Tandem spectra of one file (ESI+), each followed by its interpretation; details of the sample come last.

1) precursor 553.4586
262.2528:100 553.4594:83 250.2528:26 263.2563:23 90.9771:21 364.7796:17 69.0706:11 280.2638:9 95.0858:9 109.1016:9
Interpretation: Low-mass fragments fit 109.1016 C8H13+, 95.0858 C7H11+, 69.0706 C5H9+. Tentative formulas, best first: C32H61N2O5+, score 0.13. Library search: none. tR 51.8 min.

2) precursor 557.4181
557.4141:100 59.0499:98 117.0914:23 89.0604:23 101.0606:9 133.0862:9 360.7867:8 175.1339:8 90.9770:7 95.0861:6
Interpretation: Low-mass fragments fit 133.0862 C6H13O3+, 117.0914 C6H13O2+, 95.0861 C7H11+, 89.0604 C4H9O2+. Possible markers: 89.0604 (polyethylene glycol unit). No confident formula. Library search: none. tR 51.9 min.

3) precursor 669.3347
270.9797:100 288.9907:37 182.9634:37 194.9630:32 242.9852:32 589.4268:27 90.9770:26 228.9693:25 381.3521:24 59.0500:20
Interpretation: No confident formula. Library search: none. tR 52.2 min.

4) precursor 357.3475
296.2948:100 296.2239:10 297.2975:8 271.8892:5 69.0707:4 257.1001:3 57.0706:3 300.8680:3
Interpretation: Tentative composition C21H45N2O2+. tR 52.4 min.
Possible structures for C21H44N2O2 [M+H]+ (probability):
  3-(hexadecanoylamino)-N,N-dimethylpropan-1-amine oxide, CCCCCCCCCCCCCCCC(=O)NCCC[N+](C)(C)[O-]: 0.25
  something else: 0.75
Annotated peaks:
  m/z 69.0707 C5H9+
  m/z 296.2948 C19H38NO+ (C2H7NO lost)

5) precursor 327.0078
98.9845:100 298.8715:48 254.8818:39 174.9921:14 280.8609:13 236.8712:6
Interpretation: Tentative composition C9H19Cl3O4P+. tR 52.7 min.

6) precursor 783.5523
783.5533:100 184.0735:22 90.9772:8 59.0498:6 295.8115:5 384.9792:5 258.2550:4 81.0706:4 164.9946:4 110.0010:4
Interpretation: Low-mass fragments fit 81.0706 C6H9+, 59.0498 C3H7O+. No confident formula. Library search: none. tR 52.8 min.

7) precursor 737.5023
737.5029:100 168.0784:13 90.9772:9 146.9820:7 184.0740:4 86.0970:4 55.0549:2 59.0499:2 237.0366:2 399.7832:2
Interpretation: Low-mass fragments fit 86.0970 C5H12N+, 55.0549 C4H7+. No confident formula. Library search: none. tR 53.0 min.

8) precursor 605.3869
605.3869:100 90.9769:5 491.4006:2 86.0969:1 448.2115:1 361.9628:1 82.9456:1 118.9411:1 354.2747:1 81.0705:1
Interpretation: Low-mass fragments fit 86.0969 C5H12N+, 81.0705 C6H9+. Possible markers: 86.0969 (leucine or isoleucine immonium). No confident formula. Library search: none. tR 53.1 min.

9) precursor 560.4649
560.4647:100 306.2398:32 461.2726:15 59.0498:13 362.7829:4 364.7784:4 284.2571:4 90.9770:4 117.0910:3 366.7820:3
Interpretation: Low-mass fragments fit 117.0910 C6H13O2+, 59.0498 C3H7O+. No confident formula. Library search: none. tR 53.1 min.

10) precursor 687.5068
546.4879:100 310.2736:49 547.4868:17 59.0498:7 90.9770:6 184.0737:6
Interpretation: Tentative composition C37H72N2O7P+. tR 53.1 min.
Annotated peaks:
  m/z 59.0498 C3H7O+
  m/z 184.0737 C5H15NO4P+
  m/z 546.4879 C35H64NO3+
  m/z 547.4868 C32H68O4P+

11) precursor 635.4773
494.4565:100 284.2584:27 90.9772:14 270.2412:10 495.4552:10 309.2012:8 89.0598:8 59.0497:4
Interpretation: Probably PE-Cer 31:1;O3, C33H67N2O7P, as [M+H]+. tR 53.2 min.
Annotated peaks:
  m/z 59.0497 C3H7O+
  m/z 284.2584 C17H34NO2+
  m/z 494.4565 C31H60NO3+

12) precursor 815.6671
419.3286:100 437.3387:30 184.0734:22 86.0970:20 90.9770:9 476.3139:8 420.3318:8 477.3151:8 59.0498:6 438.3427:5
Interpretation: Low-mass fragments fit 86.0970 C5H12N+, 59.0498 C3H7O+. No confident formula. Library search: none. tR 53.8 min.

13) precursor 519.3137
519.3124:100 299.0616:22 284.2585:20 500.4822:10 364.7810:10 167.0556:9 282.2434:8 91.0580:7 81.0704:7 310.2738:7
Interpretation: Likely siloxane background ion. This scan alone may not settle the call. tR 54.2 min.

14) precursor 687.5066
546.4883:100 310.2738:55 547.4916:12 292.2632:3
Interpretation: Tentative composition C37H72N2O7P+. tR 54.3 min.
Annotated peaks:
  m/z 310.2738 C19H36NO2+
  m/z 546.4883 C35H64NO3+

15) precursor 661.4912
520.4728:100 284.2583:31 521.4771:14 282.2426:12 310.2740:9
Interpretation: Likely formula C35H69N2O7P ([M+H]+, ion C35H70N2O7P+). tR 54.5 min.
Annotated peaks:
  m/z 282.2426 C17H32NO2+
  m/z 284.2583 C17H34NO2+
  m/z 310.2740 C19H36NO2+
  m/z 520.4728 C33H62NO3+

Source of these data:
Source: Bathymodiolus brooksi
MS platform: Q Exactive
Preparation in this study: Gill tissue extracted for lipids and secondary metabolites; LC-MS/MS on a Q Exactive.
Sample: material: gill tissue
Project: Bathymodiolus comp
Tags: metabolomics
